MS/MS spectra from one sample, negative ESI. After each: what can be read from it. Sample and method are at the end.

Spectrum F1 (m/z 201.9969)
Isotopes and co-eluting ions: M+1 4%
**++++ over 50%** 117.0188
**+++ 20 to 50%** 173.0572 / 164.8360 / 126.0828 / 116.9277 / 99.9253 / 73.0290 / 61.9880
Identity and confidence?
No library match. Formula: undetermined. RT 2.3 min. Collision energy 35.

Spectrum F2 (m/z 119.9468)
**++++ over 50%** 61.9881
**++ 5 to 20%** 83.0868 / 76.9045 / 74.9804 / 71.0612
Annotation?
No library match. Formula: undetermined. RT 4.1 min. Collision energy 35.

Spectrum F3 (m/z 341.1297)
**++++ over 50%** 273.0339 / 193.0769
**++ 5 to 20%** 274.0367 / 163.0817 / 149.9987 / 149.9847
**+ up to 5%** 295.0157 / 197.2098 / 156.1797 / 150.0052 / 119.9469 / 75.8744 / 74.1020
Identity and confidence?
Tentative composition C13H18N5O6-. The selected precursor is its M+1 isotope peak. The spectrum may be mixed. RT 5.9 min. Collision energy 35.

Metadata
Species: Vibrio cholerae
Acquired on: Thermo Fusion Orbitrap
Strain: N16961 background
Material: bacterial cells
Method: rp neg
Run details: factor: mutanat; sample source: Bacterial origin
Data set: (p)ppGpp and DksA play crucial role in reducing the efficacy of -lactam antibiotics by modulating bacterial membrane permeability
